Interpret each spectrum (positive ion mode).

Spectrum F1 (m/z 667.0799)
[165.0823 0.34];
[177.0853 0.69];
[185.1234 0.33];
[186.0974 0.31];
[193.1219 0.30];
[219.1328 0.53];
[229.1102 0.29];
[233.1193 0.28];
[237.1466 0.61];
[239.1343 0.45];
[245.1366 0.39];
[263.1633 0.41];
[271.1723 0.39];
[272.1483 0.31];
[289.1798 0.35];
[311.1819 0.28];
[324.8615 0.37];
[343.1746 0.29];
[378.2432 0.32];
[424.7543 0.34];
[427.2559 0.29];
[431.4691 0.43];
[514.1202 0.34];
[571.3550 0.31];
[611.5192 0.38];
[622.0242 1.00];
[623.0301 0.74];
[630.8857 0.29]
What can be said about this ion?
Losses from the precursor: C2H7N to 622.0242. Formula: undetermined. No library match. RT 2.3 min.

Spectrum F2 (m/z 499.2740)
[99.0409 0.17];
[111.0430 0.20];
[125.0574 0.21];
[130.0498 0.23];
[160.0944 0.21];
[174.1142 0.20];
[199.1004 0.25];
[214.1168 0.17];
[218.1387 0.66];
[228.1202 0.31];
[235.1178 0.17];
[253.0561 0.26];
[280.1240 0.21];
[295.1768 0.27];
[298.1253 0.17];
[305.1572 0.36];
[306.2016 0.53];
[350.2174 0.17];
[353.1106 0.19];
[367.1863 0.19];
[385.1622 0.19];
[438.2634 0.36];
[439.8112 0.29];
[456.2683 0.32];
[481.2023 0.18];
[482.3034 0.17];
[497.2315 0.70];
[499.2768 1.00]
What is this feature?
Losses from the precursor: HNCO to 456.2683. Formula: undetermined. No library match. RT 2.7 min.

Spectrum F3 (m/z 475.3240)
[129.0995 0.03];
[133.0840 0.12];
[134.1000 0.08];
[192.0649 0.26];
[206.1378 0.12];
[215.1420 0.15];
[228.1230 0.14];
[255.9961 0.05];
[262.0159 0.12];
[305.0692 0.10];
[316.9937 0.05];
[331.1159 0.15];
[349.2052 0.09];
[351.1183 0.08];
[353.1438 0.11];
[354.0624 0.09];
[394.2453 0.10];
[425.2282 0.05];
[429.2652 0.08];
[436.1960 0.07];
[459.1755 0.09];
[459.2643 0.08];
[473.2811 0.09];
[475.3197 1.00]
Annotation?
Best ion formula, uncertain: C24H44N4NaO4+. Another ion of the same compound would help confirm this. RT 2.8 min.

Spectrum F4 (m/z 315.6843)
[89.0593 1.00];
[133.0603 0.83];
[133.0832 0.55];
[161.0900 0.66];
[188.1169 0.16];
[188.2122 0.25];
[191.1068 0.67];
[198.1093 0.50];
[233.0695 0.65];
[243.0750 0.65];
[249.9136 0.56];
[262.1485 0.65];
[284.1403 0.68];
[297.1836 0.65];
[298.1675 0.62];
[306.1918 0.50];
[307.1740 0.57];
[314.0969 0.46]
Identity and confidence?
Fragments with one fitting formula: 89.0593 C4H9O2+. Formula: undetermined. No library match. RT 3.0 min.

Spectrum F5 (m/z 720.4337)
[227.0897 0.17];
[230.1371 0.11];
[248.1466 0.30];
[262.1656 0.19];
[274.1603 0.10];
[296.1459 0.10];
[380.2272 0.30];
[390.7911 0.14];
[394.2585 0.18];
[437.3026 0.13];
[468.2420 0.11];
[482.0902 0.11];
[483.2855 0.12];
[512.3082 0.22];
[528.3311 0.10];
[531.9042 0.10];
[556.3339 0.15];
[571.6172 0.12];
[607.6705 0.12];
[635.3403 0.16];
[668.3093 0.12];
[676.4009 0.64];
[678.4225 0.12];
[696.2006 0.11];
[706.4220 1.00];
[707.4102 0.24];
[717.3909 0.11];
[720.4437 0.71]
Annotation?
Best ion formula, uncertain: C32H66NO16+. Another ion of the same compound would help confirm this. Confidence 0.51. RT 3.0 min.
Annotated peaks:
  227.0897 = C11H15O5+
  230.1371 = C11H20NO4+
  248.1466 = C11H22NO5+
  262.1656 = C12H24NO5+
  274.1603 = C20H20N+
  380.2272 = C17H34NO8+
  394.2585 = C22H36NO5+
  512.3082 = C23H46NO11+
  528.3311 = C24H50NO11+ loss of C8H16O5
  556.3339 = C25H50NO12+ loss of C7H16O4
  635.3403 = C27H55O16+ loss of C5H11N
  678.4225 = C30H64NO15+ loss of C2H2O
  706.4220 = C31H64NO16+ loss of CH2
  720.4437 = C32H66NO16+ (precursor)

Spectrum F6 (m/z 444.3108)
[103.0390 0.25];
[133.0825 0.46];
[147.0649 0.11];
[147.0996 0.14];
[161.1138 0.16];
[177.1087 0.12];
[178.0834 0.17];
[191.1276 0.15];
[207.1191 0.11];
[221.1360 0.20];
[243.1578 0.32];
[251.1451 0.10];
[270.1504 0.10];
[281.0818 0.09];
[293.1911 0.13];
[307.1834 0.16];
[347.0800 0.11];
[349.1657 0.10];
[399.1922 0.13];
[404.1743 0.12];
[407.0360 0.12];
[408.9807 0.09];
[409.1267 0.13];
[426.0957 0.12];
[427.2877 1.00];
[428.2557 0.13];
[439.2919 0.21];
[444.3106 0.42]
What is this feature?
Best ion formula, uncertain: C20H46NO9+. The call may need more than this one scan. RT 3.3 min.

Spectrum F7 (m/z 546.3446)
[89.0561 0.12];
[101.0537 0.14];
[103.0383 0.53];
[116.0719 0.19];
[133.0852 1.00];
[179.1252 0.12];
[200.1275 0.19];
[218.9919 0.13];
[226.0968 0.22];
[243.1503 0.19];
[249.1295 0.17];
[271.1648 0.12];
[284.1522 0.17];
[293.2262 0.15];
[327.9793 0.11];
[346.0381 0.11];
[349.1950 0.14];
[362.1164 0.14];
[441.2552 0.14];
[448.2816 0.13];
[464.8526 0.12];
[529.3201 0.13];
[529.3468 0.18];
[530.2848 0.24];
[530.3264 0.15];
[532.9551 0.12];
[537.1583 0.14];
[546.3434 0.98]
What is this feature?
Losses from the precursor: NH3 to 529.3201. Fragments with one fitting formula: 116.0719 C5H10NO2+, 103.0383 C4H7O3+. Ranked ion formulas (unconfirmed): C28H52NO7S+ (score 0.18, explains 77%). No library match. RT 3.5 min.

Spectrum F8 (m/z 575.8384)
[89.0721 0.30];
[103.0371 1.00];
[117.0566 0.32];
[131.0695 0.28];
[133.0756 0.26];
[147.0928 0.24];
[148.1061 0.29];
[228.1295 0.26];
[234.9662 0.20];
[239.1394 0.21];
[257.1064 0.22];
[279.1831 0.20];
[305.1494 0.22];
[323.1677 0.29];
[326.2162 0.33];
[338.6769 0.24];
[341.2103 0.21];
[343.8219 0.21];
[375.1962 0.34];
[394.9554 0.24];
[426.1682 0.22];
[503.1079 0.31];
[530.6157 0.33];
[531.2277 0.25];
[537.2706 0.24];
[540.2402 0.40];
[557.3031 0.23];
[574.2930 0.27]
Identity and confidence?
Fragments with one fitting formula: 148.1061 C5H14N3O2+, 103.0371 C4H7O3+, 89.0721 C3H9N2O+. Formula: undetermined. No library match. RT 3.6 min.

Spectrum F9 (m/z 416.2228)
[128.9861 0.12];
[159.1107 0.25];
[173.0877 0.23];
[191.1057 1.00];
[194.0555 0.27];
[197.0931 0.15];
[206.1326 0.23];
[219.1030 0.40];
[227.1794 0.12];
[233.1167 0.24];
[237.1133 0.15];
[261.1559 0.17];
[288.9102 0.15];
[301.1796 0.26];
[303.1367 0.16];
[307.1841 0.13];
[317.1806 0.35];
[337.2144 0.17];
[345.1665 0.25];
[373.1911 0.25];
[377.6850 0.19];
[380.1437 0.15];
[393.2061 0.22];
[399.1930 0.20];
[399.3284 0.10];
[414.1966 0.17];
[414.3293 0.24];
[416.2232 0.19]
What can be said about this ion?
Losses from the precursor: NH3 to 399.1930. Ranked ion formulas (unconfirmed): C19H34N3O5S+ (score 0.15, explains 82%). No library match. RT 3.8 min.

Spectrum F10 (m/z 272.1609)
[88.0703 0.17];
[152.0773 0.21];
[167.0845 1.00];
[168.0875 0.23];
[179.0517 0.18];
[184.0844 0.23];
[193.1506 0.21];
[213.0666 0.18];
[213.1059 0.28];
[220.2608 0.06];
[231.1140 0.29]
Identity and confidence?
Best ion formula, uncertain: C17H22NO2+. A better scan would help confirm this. Much of the strong signal is not assigned to this ion. RT 3.8 min.

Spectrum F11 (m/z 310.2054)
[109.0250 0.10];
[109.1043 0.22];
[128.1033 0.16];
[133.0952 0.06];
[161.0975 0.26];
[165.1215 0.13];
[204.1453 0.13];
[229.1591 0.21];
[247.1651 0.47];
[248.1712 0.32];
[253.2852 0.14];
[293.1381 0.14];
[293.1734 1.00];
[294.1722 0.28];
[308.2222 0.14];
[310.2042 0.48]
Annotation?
Fragments with one fitting formula: 165.1215 C6H17N2O3+, 133.0952 C5H13N2O2+. Formula: undetermined. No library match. RT 3.9 min.

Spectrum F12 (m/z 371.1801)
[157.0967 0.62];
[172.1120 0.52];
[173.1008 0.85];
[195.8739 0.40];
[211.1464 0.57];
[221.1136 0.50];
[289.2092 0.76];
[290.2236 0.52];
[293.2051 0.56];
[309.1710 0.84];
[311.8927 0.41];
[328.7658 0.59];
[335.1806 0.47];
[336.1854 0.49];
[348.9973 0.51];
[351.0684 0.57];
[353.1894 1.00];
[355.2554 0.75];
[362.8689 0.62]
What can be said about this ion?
Composition C20H28NaO5+; not identified further. Another ion of the same compound would help confirm this. Much of the strong signal is not assigned to this ion. RT 4.0 min.

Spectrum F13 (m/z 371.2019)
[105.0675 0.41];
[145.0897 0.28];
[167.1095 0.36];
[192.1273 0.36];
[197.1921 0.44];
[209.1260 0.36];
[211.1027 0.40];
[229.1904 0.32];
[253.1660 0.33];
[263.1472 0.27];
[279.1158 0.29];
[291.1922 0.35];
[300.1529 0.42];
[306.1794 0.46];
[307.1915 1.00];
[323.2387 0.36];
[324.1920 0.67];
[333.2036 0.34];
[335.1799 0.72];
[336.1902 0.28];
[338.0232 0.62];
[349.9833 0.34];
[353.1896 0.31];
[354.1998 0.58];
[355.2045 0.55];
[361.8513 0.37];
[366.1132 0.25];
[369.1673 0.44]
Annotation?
Losses from the precursor: H2O to 353.1896, 2 H2O to 335.1799. Formula: undetermined. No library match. RT 4.1 min.

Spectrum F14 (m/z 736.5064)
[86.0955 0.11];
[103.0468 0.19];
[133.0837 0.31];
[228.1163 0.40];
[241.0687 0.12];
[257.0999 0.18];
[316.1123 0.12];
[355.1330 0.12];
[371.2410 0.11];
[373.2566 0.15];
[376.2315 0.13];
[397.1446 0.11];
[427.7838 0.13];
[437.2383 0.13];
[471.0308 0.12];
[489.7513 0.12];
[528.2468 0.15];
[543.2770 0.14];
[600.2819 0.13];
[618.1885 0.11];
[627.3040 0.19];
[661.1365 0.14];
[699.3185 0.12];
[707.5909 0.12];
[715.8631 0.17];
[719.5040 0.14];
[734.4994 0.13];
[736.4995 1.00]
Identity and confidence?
Fragments with one fitting formula: 86.0955 C5H12N+. Formula: undetermined. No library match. RT 4.1 min.

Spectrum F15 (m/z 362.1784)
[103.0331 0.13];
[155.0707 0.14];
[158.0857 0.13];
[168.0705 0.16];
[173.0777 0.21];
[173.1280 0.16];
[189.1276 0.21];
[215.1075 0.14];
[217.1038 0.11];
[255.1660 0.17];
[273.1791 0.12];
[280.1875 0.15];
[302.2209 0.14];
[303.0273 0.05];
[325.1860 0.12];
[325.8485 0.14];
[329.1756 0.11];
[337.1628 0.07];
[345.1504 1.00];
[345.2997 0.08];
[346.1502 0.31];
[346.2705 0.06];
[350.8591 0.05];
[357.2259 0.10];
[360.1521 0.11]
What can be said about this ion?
Composition C16H28NO8+; not identified further. A better scan would help confirm this. Confidence 0.97. RT 4.1 min.
Annotated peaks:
  155.0707 = C8H11O3+
  189.1276 = C13H17O+ loss of C3H11NO7
  215.1075 = C14H15O2+ loss of C2H13NO6
  345.1504 = C16H25O8+ loss of NH3
  346.1502 = C15H24NO8+ loss of CH4

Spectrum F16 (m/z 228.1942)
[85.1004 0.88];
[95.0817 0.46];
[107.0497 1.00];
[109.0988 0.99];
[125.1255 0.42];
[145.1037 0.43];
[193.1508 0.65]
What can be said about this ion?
Best ion formula, uncertain: C13H26NO2+. A better scan would help confirm this. RT 4.5 min.

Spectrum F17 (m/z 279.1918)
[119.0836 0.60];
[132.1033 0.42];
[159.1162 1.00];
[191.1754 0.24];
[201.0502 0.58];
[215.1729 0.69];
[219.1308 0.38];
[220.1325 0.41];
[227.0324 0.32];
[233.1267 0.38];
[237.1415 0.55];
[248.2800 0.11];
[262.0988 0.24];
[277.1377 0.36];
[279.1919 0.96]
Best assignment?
Fragments with one fitting formula: 132.1033 C6H14NO2+. Ranked ion formulas (unconfirmed): C12H27N2O5+ (score 0.10, explains 52%). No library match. RT 4.5 min.

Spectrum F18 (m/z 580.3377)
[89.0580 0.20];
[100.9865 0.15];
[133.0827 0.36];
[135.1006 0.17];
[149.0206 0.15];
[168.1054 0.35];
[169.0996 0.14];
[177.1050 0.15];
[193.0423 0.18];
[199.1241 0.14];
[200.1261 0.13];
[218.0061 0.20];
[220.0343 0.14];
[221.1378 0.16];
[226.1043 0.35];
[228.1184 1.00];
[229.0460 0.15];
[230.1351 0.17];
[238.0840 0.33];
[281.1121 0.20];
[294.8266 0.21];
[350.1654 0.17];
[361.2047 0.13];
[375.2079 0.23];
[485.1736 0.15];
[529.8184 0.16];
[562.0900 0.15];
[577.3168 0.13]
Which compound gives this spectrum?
Fragments with one fitting formula: 135.1006 C6H15O3+, 89.0580 C4H9O2+. Formula: undetermined. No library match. RT 4.5 min.

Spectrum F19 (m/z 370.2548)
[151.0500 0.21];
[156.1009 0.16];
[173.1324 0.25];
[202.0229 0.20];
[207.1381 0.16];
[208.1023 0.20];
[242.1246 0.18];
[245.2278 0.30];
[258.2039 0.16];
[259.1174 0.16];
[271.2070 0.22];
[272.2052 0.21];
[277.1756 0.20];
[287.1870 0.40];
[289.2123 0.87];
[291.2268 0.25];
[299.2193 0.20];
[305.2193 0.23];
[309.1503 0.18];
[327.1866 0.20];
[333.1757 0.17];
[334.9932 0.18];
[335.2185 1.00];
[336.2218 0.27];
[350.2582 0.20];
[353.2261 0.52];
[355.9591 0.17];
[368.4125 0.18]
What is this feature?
Best ion formula, uncertain: C20H36NO5+. Another ion of the same compound would help confirm this. Much of the strong signal is not assigned to this ion. RT 4.5 min.

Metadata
Species: Homo sapiens
Mass spectrometer: maXis
Preparation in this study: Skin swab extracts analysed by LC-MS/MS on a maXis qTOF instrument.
Material: skin swab extract
Study: skin swabs
